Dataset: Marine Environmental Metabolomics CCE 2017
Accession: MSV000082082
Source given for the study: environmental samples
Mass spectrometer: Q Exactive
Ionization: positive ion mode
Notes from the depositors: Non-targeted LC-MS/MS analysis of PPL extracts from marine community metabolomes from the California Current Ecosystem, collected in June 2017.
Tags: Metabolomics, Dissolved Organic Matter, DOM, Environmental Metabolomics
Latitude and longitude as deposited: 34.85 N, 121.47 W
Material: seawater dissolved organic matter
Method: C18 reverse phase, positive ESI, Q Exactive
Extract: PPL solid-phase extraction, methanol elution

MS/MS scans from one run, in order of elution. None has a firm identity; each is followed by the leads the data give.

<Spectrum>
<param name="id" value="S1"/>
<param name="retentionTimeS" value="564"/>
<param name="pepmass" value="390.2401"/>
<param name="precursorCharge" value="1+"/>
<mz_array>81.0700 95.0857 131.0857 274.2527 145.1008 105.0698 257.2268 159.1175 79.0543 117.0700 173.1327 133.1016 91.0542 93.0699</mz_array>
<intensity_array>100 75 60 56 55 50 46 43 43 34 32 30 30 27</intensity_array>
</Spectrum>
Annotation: Small ions: 173.1327 C13H17+, 131.0857 C10H11+, 117.0700 C9H9+, 105.0698 C8H9+, 95.0857 C7H11+, 93.0699 C7H9+, 91.0542 C7H7+, 81.0700 C6H9+, 79.0543 C6H7+.

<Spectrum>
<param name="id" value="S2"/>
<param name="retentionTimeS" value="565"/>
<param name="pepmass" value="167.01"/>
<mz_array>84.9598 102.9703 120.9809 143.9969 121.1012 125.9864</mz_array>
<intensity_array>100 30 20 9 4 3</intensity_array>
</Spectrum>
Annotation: Probably not a sample metabolite as such: calcium adduct ion, CaC3H8N2O2Na+.

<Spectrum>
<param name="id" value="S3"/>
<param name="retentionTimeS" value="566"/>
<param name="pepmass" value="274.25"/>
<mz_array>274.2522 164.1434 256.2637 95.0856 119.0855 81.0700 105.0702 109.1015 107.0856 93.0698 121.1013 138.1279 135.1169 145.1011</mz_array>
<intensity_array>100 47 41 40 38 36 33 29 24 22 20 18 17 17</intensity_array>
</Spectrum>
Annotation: Small ions: 138.1279 C9H16N+, 109.1015 C8H13+, 95.0856 C7H11+, 81.0700 C6H9+.

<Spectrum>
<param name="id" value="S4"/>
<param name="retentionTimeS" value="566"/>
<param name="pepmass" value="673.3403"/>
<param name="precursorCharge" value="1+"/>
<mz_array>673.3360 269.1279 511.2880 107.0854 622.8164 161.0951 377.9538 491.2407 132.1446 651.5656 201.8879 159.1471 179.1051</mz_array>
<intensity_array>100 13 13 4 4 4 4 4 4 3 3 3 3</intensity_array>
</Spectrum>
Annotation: Small ions: 107.0854 C8H11+.

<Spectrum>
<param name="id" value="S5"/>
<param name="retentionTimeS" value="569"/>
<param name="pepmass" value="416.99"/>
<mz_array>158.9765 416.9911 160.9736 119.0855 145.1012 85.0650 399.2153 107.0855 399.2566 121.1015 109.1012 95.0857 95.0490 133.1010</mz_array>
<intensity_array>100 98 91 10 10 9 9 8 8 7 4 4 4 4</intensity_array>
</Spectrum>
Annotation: Likely inorganic or metal-containing ion. This scan alone may not settle the call.

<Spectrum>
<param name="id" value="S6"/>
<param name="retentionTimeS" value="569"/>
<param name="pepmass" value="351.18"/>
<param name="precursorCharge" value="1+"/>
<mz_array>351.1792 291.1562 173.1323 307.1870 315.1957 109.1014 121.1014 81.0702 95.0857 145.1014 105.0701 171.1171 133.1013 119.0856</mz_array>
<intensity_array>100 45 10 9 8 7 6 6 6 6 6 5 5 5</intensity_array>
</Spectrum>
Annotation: Small ions: 173.1323 C13H17+, 171.1171 C13H15+, 121.1014 C9H13+, 119.0856 C9H11+, 109.1014 C8H13+, 105.0701 C8H9+, 95.0857 C7H11+, 81.0702 C6H9+.

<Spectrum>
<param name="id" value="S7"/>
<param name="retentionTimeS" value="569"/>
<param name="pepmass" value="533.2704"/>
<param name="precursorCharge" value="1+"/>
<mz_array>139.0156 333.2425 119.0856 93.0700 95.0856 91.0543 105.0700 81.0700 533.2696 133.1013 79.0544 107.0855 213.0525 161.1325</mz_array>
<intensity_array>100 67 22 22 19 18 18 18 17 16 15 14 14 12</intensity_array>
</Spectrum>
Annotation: Small ions: 161.1325 C12H17+, 119.0856 C9H11+, 107.0855 C8H11+, 105.0700 C8H9+, 95.0856 C7H11+, 93.0700 C7H9+, 91.0543 C7H7+, 81.0700 C6H9+, 79.0544 C6H7+.

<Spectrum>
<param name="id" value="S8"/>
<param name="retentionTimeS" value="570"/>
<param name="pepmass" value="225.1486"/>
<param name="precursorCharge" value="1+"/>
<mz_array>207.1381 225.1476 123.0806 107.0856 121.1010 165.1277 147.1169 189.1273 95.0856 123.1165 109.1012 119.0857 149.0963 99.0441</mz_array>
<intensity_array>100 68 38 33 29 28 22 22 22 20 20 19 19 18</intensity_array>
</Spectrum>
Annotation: Small ions: 165.1277 C11H17O+, 149.0963 C10H13O+, 147.1169 C11H15+, 123.1165 C9H15+, 123.0806 C8H11O+, 121.1010 C9H13+, 119.0857 C9H11+, 109.1012 C8H13+, 107.0856 C8H11+, 99.0441 C5H7O2+, 95.0856 C7H11+.
